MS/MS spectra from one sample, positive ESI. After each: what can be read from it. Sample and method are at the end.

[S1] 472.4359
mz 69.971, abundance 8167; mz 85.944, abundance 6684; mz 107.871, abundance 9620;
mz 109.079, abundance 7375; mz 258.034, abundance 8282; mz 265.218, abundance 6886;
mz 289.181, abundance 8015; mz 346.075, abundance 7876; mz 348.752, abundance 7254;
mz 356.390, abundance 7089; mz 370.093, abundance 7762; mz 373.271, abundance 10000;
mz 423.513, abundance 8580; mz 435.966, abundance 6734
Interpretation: Tentative composition C28H58NO4+. Some main peaks are unassigned, so the spectrum may be mixed. Elutes at 0.5 min.

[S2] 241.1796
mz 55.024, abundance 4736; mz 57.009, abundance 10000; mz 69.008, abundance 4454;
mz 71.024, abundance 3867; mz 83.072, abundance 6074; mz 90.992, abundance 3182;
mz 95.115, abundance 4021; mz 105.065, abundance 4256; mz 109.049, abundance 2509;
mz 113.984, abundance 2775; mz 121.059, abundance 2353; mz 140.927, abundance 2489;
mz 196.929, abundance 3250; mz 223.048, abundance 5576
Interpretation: No formula scored well. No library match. Elutes at 0.5 min.

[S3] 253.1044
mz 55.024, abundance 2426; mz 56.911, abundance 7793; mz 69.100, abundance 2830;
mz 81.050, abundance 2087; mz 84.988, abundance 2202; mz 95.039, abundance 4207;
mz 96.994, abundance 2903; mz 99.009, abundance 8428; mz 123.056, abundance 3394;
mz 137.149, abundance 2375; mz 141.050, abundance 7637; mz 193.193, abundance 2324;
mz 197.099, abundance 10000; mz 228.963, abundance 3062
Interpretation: No formula scored well. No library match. Elutes at 0.5 min.

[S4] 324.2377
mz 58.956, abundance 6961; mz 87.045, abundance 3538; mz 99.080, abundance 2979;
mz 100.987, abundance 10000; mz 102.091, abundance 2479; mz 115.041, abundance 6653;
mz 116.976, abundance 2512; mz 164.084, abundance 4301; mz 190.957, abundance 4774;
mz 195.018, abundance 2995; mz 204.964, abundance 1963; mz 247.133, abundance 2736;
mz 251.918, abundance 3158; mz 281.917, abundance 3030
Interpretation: No formula scored well. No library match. Elutes at 0.6 min.

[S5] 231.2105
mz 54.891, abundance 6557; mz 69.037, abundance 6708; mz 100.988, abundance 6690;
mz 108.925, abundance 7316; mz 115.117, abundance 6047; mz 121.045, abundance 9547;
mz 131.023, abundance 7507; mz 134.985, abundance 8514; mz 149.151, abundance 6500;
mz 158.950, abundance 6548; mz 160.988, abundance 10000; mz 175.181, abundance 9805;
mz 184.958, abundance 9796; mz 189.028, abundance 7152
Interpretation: No formula scored well. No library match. Elutes at 0.6 min.

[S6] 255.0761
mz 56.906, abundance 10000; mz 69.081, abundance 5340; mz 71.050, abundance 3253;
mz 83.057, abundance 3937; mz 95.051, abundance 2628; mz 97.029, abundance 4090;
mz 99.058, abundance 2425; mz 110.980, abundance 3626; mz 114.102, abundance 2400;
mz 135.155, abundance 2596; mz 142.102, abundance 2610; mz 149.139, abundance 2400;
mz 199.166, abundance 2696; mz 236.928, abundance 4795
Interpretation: No formula scored well. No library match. Elutes at 0.6 min.

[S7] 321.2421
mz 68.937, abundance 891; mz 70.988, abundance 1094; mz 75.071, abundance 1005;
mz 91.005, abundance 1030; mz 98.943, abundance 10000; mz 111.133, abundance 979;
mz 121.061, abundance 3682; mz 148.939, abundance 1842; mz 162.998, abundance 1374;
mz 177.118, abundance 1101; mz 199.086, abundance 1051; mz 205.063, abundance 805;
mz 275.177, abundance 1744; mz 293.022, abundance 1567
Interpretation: Tentative composition C20H33O3+. Another ion of the same compound would help confirm this. Some main peaks are unassigned, so the spectrum may be mixed. Elutes at 0.6 min.

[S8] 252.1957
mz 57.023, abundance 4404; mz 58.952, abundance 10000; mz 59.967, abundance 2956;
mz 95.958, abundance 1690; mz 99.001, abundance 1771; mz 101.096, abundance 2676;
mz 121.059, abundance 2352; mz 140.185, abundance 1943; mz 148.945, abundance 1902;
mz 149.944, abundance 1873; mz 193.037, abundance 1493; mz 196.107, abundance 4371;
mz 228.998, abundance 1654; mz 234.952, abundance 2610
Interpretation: Tentative composition C15H26NO2+. Some main peaks are unassigned, so the spectrum may be mixed. Elutes at 0.6 min.

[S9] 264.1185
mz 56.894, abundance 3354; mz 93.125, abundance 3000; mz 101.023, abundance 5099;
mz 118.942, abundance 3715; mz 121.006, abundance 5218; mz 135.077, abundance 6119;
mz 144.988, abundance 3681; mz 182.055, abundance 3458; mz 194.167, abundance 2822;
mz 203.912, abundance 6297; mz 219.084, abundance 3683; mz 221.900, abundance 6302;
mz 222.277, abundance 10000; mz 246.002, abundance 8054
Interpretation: No formula scored well. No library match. Elutes at 0.6 min.

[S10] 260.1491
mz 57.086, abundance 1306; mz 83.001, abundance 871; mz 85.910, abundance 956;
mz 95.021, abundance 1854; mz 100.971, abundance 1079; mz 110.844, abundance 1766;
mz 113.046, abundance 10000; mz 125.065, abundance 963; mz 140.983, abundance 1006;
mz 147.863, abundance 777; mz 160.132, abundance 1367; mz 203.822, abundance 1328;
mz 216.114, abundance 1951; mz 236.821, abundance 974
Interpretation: Tentative composition C12H22NO5+. (p = 0.85). Elutes at 0.6 min.
Peak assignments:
m/z 160.132 C8H18NO2+ loss of C4H4O3

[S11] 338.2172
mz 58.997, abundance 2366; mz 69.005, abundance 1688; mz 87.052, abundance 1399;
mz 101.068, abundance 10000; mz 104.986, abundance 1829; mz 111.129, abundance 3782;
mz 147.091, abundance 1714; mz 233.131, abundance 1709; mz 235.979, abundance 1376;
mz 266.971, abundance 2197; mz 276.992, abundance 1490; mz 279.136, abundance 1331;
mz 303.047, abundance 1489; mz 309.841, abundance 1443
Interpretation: No formula scored well. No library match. Elutes at 0.6 min.

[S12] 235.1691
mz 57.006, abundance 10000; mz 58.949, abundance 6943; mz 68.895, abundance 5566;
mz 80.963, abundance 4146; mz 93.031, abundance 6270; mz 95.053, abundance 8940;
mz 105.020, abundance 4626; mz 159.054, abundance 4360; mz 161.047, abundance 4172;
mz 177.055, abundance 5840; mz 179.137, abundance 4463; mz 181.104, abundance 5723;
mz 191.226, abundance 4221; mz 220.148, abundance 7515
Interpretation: Tentative composition C15H23O2+. Some main peaks are unassigned, so the spectrum may be mixed. Elutes at 0.6 min.

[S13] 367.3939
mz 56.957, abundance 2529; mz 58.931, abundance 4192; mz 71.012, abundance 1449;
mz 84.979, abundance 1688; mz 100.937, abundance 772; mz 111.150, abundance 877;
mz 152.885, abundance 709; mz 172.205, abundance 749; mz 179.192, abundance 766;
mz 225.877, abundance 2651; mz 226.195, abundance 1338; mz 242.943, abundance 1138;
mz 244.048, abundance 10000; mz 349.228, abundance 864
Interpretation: No formula scored well. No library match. Elutes at 0.6 min.

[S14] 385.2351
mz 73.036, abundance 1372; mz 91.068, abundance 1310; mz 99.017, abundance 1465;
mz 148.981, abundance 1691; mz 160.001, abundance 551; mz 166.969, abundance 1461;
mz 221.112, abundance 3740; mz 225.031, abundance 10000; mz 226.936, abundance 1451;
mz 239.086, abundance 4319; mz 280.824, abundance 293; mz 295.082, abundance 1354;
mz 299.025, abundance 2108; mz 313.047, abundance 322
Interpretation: Tentative composition C22H34NaO4+. Another ion of the same compound would help confirm this. Some main peaks are unassigned, so the spectrum may be mixed. Elutes at 0.7 min.

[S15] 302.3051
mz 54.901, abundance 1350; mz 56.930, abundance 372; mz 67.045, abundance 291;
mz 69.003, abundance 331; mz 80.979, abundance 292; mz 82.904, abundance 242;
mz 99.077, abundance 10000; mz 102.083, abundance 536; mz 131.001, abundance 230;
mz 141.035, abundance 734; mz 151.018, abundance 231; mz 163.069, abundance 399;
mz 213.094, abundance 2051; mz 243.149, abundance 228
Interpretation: Tentative composition C18H40NO2+. Some main peaks are unassigned, so the spectrum may be mixed. Elutes at 0.7 min.

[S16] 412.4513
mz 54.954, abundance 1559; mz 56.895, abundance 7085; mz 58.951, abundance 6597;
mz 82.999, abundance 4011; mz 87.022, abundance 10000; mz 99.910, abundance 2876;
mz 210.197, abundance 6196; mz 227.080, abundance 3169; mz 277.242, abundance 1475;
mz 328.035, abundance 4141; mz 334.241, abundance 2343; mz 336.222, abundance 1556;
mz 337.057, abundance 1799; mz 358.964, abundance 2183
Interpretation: Tentative composition C27H58NO+. Some main peaks are unassigned, so the spectrum may be mixed. Elutes at 0.7 min.

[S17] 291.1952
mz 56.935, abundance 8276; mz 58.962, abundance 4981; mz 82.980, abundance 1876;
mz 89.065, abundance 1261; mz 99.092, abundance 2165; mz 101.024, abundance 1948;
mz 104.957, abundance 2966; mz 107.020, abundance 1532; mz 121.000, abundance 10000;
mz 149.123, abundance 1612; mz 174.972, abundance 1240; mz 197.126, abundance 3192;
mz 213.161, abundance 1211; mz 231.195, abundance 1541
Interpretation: Tentative composition C18H27O3+. Some main peaks are unassigned, so the spectrum may be mixed. Elutes at 0.7 min.

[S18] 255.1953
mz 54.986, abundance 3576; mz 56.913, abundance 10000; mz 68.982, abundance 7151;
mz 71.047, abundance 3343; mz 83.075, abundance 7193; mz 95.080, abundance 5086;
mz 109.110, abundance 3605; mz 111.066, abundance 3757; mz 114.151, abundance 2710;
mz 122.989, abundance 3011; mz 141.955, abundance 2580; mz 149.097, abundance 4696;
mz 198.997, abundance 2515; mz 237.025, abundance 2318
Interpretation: No formula scored well. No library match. Elutes at 0.7 min.

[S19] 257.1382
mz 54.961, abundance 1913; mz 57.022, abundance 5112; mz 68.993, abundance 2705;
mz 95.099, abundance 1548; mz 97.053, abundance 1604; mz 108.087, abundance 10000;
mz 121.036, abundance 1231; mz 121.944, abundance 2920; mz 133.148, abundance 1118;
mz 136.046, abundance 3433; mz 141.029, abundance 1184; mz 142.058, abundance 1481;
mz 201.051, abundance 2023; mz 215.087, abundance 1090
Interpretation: No formula scored well. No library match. Elutes at 0.7 min.

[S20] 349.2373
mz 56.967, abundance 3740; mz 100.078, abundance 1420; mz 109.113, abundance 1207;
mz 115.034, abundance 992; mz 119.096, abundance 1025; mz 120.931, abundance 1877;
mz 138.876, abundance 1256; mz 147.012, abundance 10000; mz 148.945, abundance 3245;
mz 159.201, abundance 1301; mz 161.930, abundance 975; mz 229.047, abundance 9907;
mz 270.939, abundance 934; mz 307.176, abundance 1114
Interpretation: Tentative composition C21H33O4+. Some main peaks are unassigned, so the spectrum may be mixed. Elutes at 0.7 min.

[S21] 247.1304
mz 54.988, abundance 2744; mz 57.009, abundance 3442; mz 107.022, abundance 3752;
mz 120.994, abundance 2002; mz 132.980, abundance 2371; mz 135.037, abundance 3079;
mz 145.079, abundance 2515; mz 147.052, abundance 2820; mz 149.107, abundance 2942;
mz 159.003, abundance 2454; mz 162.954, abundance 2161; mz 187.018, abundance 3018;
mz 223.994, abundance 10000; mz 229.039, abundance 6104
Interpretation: No formula scored well. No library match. Elutes at 0.7 min.

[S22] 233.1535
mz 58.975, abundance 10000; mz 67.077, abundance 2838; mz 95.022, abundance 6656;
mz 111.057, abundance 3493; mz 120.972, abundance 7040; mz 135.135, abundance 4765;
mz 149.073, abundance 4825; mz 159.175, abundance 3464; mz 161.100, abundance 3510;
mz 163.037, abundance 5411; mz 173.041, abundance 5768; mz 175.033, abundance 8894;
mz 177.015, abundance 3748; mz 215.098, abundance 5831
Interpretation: Tentative composition C15H21O2+. Elutes at 0.7 min.

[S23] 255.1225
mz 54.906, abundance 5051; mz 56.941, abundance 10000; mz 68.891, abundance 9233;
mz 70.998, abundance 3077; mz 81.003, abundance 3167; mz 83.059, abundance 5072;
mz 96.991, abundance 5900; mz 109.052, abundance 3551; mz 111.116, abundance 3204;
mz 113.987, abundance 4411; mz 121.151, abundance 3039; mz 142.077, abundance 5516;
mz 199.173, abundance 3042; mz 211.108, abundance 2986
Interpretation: No formula scored well. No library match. Elutes at 0.8 min.

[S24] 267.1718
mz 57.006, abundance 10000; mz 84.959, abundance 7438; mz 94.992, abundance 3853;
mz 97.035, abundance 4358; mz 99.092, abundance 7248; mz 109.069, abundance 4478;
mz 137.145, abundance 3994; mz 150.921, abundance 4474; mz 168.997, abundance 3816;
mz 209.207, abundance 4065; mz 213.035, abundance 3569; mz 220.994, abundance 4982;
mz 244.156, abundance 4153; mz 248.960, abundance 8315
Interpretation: No formula scored well. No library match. Elutes at 0.8 min.

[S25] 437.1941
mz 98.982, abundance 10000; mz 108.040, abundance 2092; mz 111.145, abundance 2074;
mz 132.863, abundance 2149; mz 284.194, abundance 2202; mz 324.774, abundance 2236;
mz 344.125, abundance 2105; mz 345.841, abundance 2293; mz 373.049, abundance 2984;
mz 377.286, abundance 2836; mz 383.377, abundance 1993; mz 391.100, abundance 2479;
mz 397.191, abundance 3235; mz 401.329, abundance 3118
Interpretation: No formula scored well. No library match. Elutes at 0.8 min.

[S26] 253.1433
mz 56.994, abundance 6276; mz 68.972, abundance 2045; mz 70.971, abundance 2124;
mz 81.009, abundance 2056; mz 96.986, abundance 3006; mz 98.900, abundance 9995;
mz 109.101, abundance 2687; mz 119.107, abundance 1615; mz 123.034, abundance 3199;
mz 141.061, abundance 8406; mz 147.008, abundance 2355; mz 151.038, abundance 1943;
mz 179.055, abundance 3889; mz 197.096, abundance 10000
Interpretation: Tentative composition C14H21O4+. Some main peaks are unassigned, so the spectrum may be mixed. Elutes at 0.8 min.

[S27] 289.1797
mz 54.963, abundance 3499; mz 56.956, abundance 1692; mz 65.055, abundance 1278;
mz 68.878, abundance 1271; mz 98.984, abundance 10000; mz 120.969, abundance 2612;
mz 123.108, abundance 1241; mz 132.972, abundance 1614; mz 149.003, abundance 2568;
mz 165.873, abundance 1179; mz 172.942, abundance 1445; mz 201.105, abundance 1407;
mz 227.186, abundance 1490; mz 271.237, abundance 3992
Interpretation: No formula scored well. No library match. Elutes at 0.8 min.

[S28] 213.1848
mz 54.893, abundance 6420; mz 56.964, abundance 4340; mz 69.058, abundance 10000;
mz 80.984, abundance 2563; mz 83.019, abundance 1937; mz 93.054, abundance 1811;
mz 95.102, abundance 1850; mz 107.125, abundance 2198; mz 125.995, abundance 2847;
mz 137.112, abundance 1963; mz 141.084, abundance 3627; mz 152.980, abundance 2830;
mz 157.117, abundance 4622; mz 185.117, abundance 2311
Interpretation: Tentative composition C13H25O2+. Some main peaks are unassigned, so the spectrum may be mixed. Elutes at 0.8 min.

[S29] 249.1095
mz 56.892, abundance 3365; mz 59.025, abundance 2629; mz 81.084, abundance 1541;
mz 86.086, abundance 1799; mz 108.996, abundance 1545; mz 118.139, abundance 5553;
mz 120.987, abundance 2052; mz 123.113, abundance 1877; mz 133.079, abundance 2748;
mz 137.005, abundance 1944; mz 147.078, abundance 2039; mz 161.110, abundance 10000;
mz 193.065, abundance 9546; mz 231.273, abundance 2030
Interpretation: No formula scored well. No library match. Elutes at 0.8 min.

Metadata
Organism or sample type: Homo sapiens
Acquired on: Orbitrap Eclipse
Study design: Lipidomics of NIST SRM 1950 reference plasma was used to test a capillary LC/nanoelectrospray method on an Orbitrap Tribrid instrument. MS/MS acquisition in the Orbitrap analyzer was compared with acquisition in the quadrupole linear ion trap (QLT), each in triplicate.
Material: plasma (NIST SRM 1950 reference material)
Method: MS/MS in quadrupole linear ion trap
Data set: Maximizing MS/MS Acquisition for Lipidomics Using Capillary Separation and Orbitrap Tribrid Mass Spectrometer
